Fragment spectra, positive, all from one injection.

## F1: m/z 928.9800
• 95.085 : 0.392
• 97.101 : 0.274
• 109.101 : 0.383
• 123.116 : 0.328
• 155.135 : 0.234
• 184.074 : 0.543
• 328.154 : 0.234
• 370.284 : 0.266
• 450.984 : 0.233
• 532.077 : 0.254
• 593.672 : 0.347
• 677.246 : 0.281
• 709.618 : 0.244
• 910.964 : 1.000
By mass alone: 123.116 C9H15+, 109.101 C8H13+, 97.101 C7H13+, 95.085 C7H11+. Formula: undetermined. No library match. Eluted at 4409 s.

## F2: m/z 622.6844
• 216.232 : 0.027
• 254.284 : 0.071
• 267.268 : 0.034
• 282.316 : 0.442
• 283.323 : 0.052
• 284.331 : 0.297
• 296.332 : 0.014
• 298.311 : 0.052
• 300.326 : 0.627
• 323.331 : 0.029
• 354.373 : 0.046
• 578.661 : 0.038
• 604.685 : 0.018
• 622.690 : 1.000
Ion formula probably C42H88NO+. Eluted at 4410 s.
Peaks:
216.232 C13H30NO+
254.284 C17H36N+
267.268 C18H35O+
282.316 C19H40N+
284.331 C19H42N+
298.311 C19H40NO+
300.326 C19H42NO+
323.331 C22H43O+
354.373 C23H48NO+
578.661 C40H84N+ (C2H4O lost)
622.690 precursor

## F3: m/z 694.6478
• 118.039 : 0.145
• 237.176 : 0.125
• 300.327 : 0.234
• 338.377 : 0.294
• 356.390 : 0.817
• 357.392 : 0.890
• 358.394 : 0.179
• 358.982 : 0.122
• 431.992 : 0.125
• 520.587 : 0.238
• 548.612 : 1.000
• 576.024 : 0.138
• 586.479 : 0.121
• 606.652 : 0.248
Ion formula probably C47H84NO2+. This ion alone may not settle the call. Eluted at 4405 s.

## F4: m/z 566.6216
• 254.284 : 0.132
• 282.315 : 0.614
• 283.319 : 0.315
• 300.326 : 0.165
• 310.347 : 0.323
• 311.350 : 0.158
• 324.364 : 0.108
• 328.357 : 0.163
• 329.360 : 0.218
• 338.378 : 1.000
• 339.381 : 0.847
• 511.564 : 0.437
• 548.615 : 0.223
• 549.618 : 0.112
Ion formula probably C38H80NO+. Eluted at 4397 s.
Peaks:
254.284 C17H36N+
282.315 C19H40N+
300.326 C19H42NO+
310.347 C21H44N+
324.364 C22H46N+
328.357 C21H46NO+
338.378 C23H48N+
548.615 C38H78N+ (H2O lost)

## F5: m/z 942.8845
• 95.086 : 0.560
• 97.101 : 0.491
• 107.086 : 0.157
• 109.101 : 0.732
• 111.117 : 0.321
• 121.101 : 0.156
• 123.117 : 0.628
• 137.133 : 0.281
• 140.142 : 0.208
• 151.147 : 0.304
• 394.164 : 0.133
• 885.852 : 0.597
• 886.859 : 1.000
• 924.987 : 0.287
By mass alone: 140.142 C9H18N+, 137.133 C10H17+, 123.117 C9H15+, 121.101 C9H13+, 111.117 C8H15+, 109.101 C8H13+, 107.086 C8H11+, 97.101 C7H13+, 95.086 C7H11+. Formula: undetermined. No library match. Eluted at 4396 s.

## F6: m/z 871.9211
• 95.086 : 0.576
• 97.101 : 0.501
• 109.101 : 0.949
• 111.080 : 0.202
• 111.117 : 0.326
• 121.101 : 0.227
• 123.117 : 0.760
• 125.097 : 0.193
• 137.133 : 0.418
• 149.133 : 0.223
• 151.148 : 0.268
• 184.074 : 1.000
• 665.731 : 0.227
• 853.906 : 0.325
By mass alone: 151.148 C11H19+, 149.133 C11H17+, 137.133 C10H17+, 125.097 C8H13O+, 123.117 C9H15+, 121.101 C9H13+, 111.117 C8H15+, 109.101 C8H13+, 97.101 C7H13+, 95.086 C7H11+. Formula: undetermined. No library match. Eluted at 4393 s.

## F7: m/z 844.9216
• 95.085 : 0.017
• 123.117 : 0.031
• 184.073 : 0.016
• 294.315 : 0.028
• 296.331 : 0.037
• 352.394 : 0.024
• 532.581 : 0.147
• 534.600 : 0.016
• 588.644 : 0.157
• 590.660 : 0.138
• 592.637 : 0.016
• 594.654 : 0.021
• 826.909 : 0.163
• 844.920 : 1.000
Precursor loses H2O to 826.909. By mass alone: 123.117 C9H15+, 95.085 C7H11+. Formula: undetermined. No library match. Eluted at 4419 s.

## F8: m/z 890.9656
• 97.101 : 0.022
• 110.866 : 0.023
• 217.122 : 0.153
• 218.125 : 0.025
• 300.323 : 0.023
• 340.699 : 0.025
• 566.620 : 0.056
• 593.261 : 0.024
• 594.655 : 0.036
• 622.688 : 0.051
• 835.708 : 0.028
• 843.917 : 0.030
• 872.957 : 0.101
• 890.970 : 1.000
Precursor loses H2O to 872.957. By mass alone: 97.101 C7H13+. Formula: undetermined. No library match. Eluted at 4383 s.

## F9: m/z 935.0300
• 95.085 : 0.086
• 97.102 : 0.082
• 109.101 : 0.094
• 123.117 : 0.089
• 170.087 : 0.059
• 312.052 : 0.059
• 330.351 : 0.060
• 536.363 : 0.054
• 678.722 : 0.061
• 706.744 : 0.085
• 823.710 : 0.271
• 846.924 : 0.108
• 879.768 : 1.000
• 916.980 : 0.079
By mass alone: 123.117 C9H15+, 109.101 C8H13+, 97.102 C7H13+, 95.085 C7H11+. Formula: undetermined. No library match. Eluted at 4433 s.

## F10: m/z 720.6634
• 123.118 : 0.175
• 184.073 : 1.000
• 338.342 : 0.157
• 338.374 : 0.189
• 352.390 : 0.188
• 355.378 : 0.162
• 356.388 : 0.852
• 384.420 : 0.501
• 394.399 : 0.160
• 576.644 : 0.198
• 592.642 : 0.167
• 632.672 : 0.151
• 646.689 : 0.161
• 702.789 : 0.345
By mass alone: 123.118 C9H15+. Formula: undetermined. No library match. Eluted at 4415 s.

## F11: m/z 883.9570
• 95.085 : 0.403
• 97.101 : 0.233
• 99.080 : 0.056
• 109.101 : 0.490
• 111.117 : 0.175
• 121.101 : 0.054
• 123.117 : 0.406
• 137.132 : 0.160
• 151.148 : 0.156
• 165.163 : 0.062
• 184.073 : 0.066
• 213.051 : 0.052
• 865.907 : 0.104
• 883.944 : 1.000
By mass alone: 151.148 C11H19+, 137.132 C10H17+, 123.117 C9H15+, 121.101 C9H13+, 111.117 C8H15+, 109.101 C8H13+, 97.101 C7H13+, 95.085 C7H11+. Formula: undetermined. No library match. Eluted at 4416 s.

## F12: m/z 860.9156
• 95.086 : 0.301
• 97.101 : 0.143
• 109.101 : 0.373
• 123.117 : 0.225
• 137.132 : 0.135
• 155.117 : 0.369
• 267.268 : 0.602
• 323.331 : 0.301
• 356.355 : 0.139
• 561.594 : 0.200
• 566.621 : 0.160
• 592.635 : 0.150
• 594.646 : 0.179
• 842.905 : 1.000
Ion formula probably C58H118NO2+. Eluted at 4393 s.
Peaks:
95.086 C7H11+
97.101 C7H13+
109.101 C8H13+
123.117 C9H15+
137.132 C10H17+
267.268 C18H35O+
323.331 C22H43O+
356.355 C22H46NO2+
561.594 C39H77O+
566.621 C38H80NO+
592.635 C40H82NO+
842.905 C58H116NO+ (H2O lost)

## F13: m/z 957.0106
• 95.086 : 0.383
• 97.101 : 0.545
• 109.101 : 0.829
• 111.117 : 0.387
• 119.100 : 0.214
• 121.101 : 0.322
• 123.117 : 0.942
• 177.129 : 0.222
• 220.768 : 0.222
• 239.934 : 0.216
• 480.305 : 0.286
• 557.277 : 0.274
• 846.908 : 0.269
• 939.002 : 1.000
Precursor loses H2O to 939.002. By mass alone: 123.117 C9H15+, 121.101 C9H13+, 111.117 C8H15+, 109.101 C8H13+, 97.101 C7H13+, 95.086 C7H11+. Formula: undetermined. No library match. Eluted at 4436 s.

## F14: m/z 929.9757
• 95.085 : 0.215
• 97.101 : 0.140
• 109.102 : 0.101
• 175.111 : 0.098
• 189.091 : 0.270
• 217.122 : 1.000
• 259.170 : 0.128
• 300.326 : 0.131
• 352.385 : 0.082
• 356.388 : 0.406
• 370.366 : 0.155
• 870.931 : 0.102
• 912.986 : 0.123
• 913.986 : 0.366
By mass alone: 109.102 C8H13+, 97.101 C7H13+, 95.085 C7H11+. Formula: undetermined. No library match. Eluted at 4420 s.

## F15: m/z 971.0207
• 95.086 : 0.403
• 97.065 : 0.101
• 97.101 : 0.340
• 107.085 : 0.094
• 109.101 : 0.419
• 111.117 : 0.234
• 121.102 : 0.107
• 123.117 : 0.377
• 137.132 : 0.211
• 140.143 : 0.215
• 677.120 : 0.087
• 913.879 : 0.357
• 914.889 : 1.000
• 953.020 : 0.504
By mass alone: 140.143 C9H18N+, 137.132 C10H17+, 123.117 C9H15+, 121.102 C9H13+, 111.117 C8H15+, 109.101 C8H13+, 107.085 C8H11+, 97.101 C7H13+, 97.065 C6H9O+, 95.086 C7H11+. Formula: undetermined. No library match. Eluted at 4436 s.

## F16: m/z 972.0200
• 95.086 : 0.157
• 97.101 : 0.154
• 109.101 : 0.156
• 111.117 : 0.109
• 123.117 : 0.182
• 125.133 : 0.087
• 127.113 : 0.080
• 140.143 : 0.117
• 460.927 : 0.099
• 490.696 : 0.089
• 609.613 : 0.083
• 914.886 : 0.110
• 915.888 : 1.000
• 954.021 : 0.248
By mass alone: 140.143 C9H18N+, 125.133 C9H17+, 123.117 C9H15+, 111.117 C8H15+, 109.101 C8H13+, 97.101 C7H13+, 95.086 C7H11+. Formula: undetermined. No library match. Eluted at 4426 s.

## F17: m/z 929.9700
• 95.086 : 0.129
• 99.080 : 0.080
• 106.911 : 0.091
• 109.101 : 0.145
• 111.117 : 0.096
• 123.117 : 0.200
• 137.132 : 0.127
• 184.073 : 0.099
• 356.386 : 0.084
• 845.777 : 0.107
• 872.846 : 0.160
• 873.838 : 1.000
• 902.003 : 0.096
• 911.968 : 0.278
By mass alone: 123.117 C9H15+, 111.117 C8H15+, 109.101 C8H13+, 95.086 C7H11+. Formula: undetermined. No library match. Eluted at 4392 s.

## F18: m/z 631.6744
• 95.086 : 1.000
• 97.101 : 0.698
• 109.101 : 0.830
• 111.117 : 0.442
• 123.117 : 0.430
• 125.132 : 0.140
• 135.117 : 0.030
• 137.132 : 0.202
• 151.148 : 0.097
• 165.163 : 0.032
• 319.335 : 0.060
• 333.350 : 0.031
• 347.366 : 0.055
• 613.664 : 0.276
Likely formula C44H86O ([M+H]+, ion C44H87O+). Eluted at 4429 s.
Peaks:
95.086 C7H11+
97.101 C7H13+
109.101 C8H13+
111.117 C8H15+
123.117 C9H15+
125.132 C9H17+
137.132 C10H17+
151.148 C11H19+
319.335 C23H43+
347.366 C25H47+
613.664 C44H85+ (H2O lost)
Ranked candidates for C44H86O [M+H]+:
0.08 CCCCCCCCC=CCCCCCCCCCCCCC(O)CCCCCCCCCCCC=CCCCCCCCC (in silico)
0.03 CCCCCCCCC=CCCCCCCCCCCCCCC(=O)CCCCCCCCCCCCCCCCCCCC (in silico)
0.89 other

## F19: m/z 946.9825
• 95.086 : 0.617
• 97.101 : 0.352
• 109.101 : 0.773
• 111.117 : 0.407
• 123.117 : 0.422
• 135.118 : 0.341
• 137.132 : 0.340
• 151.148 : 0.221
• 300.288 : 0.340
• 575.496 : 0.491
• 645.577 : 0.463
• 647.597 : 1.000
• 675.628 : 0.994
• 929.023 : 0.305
By mass alone: 151.148 C11H19+, 137.132 C10H17+, 135.118 C10H15+, 123.117 C9H15+, 111.117 C8H15+, 109.101 C8H13+, 97.101 C7H13+, 95.086 C7H11+. Formula: undetermined. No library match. Eluted at 4394 s.

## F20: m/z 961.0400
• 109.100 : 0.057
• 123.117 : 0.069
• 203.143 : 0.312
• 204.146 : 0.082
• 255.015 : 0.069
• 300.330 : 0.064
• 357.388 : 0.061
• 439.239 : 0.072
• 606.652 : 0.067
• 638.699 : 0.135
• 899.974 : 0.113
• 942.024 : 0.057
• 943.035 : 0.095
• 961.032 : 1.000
Precursor loses H2O to 943.035. By mass alone: 123.117 C9H15+. Formula: undetermined. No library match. Eluted at 4443 s.

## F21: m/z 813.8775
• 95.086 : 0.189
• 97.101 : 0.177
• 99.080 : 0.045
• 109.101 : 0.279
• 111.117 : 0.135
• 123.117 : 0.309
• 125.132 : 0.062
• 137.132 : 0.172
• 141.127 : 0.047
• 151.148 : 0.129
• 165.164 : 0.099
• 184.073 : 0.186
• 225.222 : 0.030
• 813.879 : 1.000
By mass alone: 165.164 C12H21+, 151.148 C11H19+, 137.132 C10H17+, 125.132 C9H17+, 123.117 C9H15+, 111.117 C8H15+, 109.101 C8H13+, 97.101 C7H13+, 95.086 C7H11+. Formula: undetermined. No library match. Eluted at 4436 s.

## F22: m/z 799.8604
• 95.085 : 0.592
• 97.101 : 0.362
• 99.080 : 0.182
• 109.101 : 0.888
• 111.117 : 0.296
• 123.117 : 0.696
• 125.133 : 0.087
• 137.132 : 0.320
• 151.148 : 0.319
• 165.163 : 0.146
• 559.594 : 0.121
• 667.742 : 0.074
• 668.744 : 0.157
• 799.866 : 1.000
By mass alone: 165.163 C12H21+, 151.148 C11H19+, 137.132 C10H17+, 125.133 C9H17+, 123.117 C9H15+, 111.117 C8H15+, 109.101 C8H13+, 97.101 C7H13+, 95.085 C7H11+. Formula: undetermined. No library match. Eluted at 4423 s.

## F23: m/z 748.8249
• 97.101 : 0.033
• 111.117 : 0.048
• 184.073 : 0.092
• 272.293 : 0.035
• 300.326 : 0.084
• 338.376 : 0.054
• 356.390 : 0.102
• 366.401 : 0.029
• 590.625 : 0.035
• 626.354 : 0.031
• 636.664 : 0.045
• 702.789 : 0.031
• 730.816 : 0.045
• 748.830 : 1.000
Precursor loses H2O to 730.816. By mass alone: 111.117 C8H15+, 97.101 C7H13+. Formula: undetermined. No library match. Eluted at 4419 s.

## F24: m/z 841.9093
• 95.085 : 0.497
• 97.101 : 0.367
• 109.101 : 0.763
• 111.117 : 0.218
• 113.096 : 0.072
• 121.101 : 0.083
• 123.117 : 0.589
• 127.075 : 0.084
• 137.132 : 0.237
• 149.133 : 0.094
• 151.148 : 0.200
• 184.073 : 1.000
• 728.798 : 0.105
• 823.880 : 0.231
By mass alone: 151.148 C11H19+, 149.133 C11H17+, 137.132 C10H17+, 123.117 C9H15+, 121.101 C9H13+, 111.117 C8H15+, 109.101 C8H13+, 97.101 C7H13+, 95.085 C7H11+. Formula: undetermined. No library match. Eluted at 4389 s.

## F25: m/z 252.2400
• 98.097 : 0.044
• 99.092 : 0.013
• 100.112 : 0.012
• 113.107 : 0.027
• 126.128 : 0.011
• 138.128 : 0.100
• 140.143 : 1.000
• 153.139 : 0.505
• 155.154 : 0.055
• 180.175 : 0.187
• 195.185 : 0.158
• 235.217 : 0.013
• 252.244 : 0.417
Likely formula C15H29N3 ([M+H]+, ion C15H30N3+). Eluted at 4411 s.
Peaks:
98.097 C6H12N+
138.128 C9H16N+
140.143 C9H18N+
153.139 C9H17N2+ (C6H13N lost)
155.154 C9H19N2+ (C6H11N lost)
180.175 C12H22N+ (C3H8N2 lost)
195.185 C12H23N2+ (C3H7N lost)
252.244 precursor

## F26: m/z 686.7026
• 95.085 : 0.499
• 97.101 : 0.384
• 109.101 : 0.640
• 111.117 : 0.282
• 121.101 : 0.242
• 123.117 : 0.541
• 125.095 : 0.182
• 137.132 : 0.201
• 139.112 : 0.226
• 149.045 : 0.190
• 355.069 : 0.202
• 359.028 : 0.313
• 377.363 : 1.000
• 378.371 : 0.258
By mass alone: 123.117 C9H15+, 121.101 C9H13+, 111.117 C8H15+, 109.101 C8H13+, 97.101 C7H13+, 95.085 C7H11+. Formula: undetermined. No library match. Eluted at 4427 s.

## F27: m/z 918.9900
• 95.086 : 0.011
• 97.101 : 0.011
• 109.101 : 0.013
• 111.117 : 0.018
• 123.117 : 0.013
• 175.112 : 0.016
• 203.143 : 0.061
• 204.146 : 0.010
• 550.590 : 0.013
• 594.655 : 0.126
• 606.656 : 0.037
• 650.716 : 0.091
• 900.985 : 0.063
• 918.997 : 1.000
Ion formula probably C62H128NO2+. Eluted at 4412 s.
Peaks:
95.086 C7H11+
97.101 C7H13+
109.101 C8H13+
111.117 C8H15+
123.117 C9H15+
550.590 C37H76NO+
594.655 C40H84NO+
606.656 C41H84NO+
650.716 C44H92NO+
900.985 C62H126NO+ (H2O lost)
918.997 precursor

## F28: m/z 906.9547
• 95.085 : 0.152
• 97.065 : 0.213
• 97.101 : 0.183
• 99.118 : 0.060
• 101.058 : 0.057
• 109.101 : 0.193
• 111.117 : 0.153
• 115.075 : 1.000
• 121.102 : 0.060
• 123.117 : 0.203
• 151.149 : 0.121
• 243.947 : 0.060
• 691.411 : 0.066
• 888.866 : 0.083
By mass alone: 151.149 C11H19+, 123.117 C9H15+, 121.102 C9H13+, 111.117 C8H15+, 109.101 C8H13+, 99.118 C7H15+, 97.101 C7H13+, 95.085 C7H11+. Formula: undetermined. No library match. Eluted at 4387 s.

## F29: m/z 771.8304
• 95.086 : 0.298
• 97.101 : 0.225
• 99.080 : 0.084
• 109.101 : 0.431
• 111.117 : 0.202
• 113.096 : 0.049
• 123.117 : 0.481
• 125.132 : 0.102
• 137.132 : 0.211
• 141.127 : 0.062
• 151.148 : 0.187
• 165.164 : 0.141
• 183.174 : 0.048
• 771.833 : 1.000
By mass alone: 165.164 C12H21+, 151.148 C11H19+, 137.132 C10H17+, 125.132 C9H17+, 123.117 C9H15+, 111.117 C8H15+, 109.101 C8H13+, 97.101 C7H13+, 95.086 C7H11+. Formula: undetermined. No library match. Eluted at 4395 s.

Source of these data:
Species: Homo sapiens
MS platform: LTQ Orbitrap Velos
Time: 0 h
Method: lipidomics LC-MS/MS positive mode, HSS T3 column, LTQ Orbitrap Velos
Treatment: mock infection
Material: primary human airway epithelial cells
Study: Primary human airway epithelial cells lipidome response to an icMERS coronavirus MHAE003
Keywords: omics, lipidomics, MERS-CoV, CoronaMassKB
